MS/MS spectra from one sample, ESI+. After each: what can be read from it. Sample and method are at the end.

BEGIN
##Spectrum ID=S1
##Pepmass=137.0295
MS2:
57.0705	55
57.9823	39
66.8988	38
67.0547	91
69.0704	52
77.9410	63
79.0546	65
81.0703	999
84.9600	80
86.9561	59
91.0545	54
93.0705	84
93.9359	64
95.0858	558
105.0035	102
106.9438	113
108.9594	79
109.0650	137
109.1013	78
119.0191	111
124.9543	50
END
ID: Mass differences fit H2O to 119.0191, CH4O to 105.0035. Low-mass fragments fit 91.0545 C7H7+. No confident formula. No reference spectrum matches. RT 19.2 min.

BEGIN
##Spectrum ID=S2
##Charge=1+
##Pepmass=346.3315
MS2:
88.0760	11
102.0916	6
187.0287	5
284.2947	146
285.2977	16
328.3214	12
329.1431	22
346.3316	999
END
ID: Tentatively 2-[2-(2-hydroxyethoxy)ethyl-tetradecylamino]ethanol, CCCCCCCCCCCCCCN(CCO)CCOCCO or a related isomer (C20H43NO3, [M+H]+). RT 19.2 min.
Fragment ions: 88.0760 = C4H10NO+; 284.2947 = C18H38NO+ (C2H6O2 lost); 328.3214 = C20H42NO2+ (H2O lost); 346.3316 = precursor
Ranked candidates for C20H43NO3 [M+H]+: 2-[2-(2-hydroxyethoxy)ethyl-tetradecylamino]ethanol, CCCCCCCCCCCCCCN(CCO)CCOCCO, p=64%; not listed, p=36%

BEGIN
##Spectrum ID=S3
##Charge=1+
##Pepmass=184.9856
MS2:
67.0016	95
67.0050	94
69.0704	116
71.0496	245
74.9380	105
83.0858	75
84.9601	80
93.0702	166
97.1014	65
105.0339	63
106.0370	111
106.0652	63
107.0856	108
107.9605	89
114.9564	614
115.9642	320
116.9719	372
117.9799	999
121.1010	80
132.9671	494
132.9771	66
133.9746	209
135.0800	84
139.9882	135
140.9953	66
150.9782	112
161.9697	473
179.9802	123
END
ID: Likely inorganic or metal-containing ion. RT 19.2 min.

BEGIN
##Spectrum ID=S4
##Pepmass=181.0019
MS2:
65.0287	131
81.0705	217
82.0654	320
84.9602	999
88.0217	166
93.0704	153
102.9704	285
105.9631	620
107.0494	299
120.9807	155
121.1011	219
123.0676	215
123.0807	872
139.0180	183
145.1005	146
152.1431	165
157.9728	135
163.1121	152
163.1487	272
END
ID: Likely inorganic or metal-containing ion. This scan alone may not settle the call. RT 19.3 min.

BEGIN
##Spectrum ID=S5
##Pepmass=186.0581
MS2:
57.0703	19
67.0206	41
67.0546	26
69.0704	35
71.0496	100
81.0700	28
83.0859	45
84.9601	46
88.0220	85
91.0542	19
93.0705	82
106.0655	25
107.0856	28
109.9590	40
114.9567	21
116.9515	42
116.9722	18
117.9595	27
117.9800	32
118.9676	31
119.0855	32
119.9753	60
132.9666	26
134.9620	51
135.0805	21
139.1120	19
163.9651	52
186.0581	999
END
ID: Tentative composition C8H12NO2S+. RT 19.3 min.

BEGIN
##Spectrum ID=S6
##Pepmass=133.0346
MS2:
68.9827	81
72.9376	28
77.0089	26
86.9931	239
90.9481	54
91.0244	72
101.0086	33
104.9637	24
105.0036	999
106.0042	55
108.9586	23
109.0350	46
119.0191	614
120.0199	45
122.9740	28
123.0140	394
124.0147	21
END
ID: Likely magnesium adduct ion: MgC3H9O4+. RT 19.3 min.

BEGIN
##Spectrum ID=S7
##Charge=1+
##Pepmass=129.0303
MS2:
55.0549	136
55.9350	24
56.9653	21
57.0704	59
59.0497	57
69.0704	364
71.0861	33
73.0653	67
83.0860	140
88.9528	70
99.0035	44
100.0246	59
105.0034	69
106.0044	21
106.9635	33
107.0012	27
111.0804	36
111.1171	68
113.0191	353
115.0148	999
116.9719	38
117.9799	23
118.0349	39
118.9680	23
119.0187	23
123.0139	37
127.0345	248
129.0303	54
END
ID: No confident formula. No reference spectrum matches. RT 19.3 min.

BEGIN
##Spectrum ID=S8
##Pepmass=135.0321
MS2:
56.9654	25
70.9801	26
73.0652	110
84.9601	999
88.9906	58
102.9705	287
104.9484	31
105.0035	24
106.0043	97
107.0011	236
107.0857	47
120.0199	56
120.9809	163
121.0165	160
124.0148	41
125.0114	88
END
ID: Likely magnesium adduct ion: MgC3H11O2S+. RT 19.3 min.

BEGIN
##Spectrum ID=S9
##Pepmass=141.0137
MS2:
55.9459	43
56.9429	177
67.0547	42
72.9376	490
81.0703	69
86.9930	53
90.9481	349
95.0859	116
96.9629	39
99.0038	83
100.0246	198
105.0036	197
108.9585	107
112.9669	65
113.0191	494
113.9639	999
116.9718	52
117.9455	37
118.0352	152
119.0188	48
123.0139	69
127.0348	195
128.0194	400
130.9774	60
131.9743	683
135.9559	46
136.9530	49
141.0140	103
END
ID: Likely inorganic or metal-containing ion. RT 19.3 min.

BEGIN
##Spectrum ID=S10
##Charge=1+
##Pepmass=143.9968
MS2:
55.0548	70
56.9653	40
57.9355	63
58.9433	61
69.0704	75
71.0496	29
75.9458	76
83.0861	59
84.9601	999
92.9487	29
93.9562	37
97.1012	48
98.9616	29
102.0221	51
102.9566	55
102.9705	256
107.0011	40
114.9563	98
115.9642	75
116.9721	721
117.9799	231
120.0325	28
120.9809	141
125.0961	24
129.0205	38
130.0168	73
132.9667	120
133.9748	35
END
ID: Likely inorganic or metal-containing ion. RT 19.3 min.

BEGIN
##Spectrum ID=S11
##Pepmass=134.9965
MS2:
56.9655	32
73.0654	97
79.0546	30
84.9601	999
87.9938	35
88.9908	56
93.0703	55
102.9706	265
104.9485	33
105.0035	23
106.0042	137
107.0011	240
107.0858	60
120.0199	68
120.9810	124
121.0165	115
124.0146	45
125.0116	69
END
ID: Likely metal adduct ion. RT 19.3 min.

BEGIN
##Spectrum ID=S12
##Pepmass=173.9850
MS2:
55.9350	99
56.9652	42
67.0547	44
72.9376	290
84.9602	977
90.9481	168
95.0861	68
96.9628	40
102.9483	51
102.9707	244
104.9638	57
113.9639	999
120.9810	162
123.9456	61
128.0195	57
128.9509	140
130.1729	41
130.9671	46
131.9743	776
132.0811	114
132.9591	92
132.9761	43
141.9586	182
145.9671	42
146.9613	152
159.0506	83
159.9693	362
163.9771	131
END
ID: Likely inorganic or metal-containing ion. RT 19.3 min.

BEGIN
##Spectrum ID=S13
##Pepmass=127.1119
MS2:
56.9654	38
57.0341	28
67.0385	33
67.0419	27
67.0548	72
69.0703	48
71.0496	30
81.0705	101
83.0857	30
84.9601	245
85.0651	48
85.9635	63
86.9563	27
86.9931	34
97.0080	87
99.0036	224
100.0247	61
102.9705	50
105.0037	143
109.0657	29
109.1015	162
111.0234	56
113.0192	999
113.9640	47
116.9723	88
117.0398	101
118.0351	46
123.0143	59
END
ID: Ion C8H15O+, likely [M+H]+ of C8H14O; structure open. Some main peaks are unassigned, so the spectrum may be mixed. RT 19.3 min.

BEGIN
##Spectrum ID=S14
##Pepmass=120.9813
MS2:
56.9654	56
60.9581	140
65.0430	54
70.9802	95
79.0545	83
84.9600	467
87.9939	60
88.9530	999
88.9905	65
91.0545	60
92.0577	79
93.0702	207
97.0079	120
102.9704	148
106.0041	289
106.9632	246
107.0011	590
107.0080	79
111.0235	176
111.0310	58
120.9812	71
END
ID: Mass differences fit H2O to 102.9704, 2 H2O to 84.9600. No confident formula. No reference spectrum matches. RT 19.3 min.

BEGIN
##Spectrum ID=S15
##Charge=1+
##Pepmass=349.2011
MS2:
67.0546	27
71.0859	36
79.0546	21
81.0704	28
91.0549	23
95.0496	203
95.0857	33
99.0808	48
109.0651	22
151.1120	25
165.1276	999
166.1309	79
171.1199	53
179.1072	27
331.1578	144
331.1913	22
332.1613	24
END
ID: Ion C20H29O5+, likely [M+H]+ of C20H28O5; structure open. RT 19.4 min.
Fragment ions: 95.0496 = C6H7O+; 99.0808 = C6H11O+; 165.1276 = C11H17O+

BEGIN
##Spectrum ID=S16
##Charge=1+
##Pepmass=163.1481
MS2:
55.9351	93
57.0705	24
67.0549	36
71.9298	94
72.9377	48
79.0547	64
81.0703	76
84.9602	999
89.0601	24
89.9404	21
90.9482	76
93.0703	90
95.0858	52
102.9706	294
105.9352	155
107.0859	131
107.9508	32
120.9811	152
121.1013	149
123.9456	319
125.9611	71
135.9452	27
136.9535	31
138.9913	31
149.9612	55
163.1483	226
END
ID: Ion formula C12H19+; adduct and structure open. This scan alone may not settle the call. Some main peaks are unassigned, so the spectrum may be mixed. RT 19.4 min.

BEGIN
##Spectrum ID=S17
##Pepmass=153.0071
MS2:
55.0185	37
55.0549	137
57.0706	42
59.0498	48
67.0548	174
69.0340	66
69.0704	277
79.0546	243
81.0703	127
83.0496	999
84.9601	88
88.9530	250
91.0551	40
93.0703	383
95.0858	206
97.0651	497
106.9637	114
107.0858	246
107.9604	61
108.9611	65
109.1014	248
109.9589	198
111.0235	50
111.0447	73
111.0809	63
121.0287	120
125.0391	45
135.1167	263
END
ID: No confident formula. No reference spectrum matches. RT 19.4 min.

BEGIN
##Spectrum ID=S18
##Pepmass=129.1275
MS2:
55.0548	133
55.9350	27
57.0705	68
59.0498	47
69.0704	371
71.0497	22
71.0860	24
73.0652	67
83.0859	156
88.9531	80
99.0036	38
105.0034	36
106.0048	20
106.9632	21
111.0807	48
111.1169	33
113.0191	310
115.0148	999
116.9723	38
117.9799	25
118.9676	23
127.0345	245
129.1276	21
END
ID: Ion C8H17O+, likely [M+H]+ of C8H16O; structure open. Some main peaks are unassigned, so the spectrum may be mixed. RT 19.4 min.

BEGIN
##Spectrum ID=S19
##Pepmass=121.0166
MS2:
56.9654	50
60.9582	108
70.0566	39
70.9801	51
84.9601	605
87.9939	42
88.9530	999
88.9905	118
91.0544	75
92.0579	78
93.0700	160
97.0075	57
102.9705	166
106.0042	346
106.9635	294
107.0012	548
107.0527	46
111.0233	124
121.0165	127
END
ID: Mass differences fit CH4O to 88.9905. No confident formula. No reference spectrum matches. RT 19.4 min.

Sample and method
Sample origin: Pavona decussata
Instrument: ThermoTM Q-ExactiveTM mass spectrometer
Preparation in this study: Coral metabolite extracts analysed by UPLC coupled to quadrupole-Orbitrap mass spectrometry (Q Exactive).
Study design: Thermal stress bleaching of the coral Pavona decussata was modelled by heating aquarium water from 26 C to 35 C. Metabolite extracts were compared between groups by LC-MS.
Sample: material: coral
Data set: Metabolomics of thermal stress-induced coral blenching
